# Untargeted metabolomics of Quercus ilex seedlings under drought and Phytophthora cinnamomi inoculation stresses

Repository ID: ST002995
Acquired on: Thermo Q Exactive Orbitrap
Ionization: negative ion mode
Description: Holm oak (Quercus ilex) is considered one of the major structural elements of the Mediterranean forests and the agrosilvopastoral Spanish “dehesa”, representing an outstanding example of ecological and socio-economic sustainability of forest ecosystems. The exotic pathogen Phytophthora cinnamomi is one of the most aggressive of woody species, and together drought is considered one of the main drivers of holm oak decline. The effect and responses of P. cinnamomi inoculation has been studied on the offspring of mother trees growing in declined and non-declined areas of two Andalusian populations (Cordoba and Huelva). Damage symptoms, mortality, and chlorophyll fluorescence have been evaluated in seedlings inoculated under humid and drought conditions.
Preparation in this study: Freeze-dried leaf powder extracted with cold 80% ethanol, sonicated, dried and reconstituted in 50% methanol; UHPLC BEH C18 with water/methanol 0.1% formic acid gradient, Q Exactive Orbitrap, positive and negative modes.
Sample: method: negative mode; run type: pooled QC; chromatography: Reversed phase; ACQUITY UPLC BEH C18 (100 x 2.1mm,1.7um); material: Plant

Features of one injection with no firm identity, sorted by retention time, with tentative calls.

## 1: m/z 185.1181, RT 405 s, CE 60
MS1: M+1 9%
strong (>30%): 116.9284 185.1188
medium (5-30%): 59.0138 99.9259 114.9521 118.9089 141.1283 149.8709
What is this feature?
Precursor loses CO2 to 141.1283. Low-mass fragments fit 141.1283 C9H17O-, 59.0138 C2H3O2-. No formula scored well. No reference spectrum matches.

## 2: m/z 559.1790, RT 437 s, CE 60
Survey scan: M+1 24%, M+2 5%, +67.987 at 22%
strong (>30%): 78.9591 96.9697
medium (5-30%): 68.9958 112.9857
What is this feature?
Tentative composition C26H32NaO12-. This ion alone may not settle the call. Some main peaks are unassigned, so the spectrum may be mixed.

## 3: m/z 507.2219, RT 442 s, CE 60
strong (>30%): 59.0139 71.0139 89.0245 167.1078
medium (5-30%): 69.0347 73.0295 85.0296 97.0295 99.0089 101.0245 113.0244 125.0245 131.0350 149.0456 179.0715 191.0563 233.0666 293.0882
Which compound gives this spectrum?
Low-mass fragments fit 167.1078 C10H15O2-, 149.0456 C5H9O5-, 131.0350 C5H7O4-, 125.0245 C6H5O3-, 113.0244 C5H5O3-, 101.0245 C4H5O3-, 99.0089 C4H3O3-, 97.0295 C5H5O2-, 89.0245 C3H5O3-, 85.0296 C4H5O2-, 73.0295 C3H5O2-, 71.0139 C3H3O2-, 69.0347 C4H5O-, 59.0139 C2H3O2-. Ranked ion formulas (unconfirmed): C26H35O10- (100% of fragment height). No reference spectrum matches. The spectrum may be mixed.

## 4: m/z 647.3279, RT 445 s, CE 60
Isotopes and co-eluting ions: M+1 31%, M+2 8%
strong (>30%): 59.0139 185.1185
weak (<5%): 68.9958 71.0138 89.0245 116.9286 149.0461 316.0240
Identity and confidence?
Tentative composition C31H51O14-.
Peaks: 59.0139 C2H3O2-; 89.0245 C3H5O3-; 185.1185 C10H17O3-

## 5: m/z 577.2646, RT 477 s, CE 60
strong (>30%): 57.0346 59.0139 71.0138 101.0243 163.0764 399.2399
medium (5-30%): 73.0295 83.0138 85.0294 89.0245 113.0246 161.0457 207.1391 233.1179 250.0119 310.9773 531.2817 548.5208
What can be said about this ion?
Tentative composition C30H41O11-. The spectrum may be mixed.
Peaks: 57.0346 C3H5O-; 59.0139 C2H3O2-; 71.0138 C3H3O2-; 73.0295 C3H5O2-; 83.0138 C4H3O2-; 85.0294 C4H5O2-; 89.0245 C3H5O3-; 101.0243 C4H5O3-; 113.0246 C5H5O3-; 161.0457 C6H9O5-; 163.0764 C10H11O2-; 207.1391 C13H19O2-; 233.1179 C14H17O3-; 399.2399 C21H35O7-

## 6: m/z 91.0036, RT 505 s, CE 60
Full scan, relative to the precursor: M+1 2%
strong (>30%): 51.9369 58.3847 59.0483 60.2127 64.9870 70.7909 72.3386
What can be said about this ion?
Tentative composition C2H3O4-. Some main peaks are unassigned, so the spectrum may be mixed.

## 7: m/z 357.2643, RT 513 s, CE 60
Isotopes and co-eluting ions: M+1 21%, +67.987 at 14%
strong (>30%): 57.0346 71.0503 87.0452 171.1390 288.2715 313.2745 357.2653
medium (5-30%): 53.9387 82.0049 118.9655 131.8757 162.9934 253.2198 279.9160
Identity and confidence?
Tentative composition C20H37O5-.
Peaks: 57.0346 C3H5O-; 71.0503 C4H7O-; 87.0452 C4H7O2-; 171.1390 C10H19O2-; 313.2745 C19H37O3- (loss of CO2); 357.2653 C20H37O5- precursor

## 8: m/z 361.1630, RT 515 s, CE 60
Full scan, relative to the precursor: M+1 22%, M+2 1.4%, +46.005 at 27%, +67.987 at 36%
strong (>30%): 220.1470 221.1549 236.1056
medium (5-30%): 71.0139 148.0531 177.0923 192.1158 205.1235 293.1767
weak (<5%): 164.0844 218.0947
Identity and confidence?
[M-H+HCOONa]- of C17H26O4; best candidate, uncertain: CC(C)(C)C1=CC(O)(CCC(=O)O)C=C(C(C)(C)C)C1=O. This ion alone may not settle the call.
Peaks: 71.0139 C3H3O2-; 148.0531 C9H8O2-•; 177.0923 C11H13O2-; 192.1158 C12H16O2-•; 205.1235 C13H17O2-; 220.1470 C14H20O2-•; 221.1549 C14H21O2-; 236.1056 C13H16O4-•; 293.1767 C17H25O4- (loss of CHNaO2)

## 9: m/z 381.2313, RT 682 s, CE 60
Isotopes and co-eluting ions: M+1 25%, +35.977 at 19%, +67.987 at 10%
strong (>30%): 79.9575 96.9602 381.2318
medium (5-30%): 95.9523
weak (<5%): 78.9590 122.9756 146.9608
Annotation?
[M-H]- of C18H38O6S; a weak lead is 2-(2-tetradecoxyethoxy)ethyl hydrogen sulfate, CCCCCCCCCCCCCCOCCOCCOS(=O)(=O)O or something close to it. Class: Organic sulfuric acids and derivatives.
Ranked candidates for C18H38O6S [M-H]-: 2-(2-tetradecoxyethoxy)ethyl hydrogen sulfate, CCCCCCCCCCCCCCOCCOCCOS(=O)(=O)O (0.59); none of these (0.41)
Peaks: 96.9602 HO4S-; 381.2318 C18H37O6S- precursor

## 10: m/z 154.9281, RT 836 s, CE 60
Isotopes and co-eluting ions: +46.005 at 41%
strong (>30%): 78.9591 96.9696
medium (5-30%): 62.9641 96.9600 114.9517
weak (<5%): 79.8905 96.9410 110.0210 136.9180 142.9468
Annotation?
Likely inorganic or metal-containing ion.
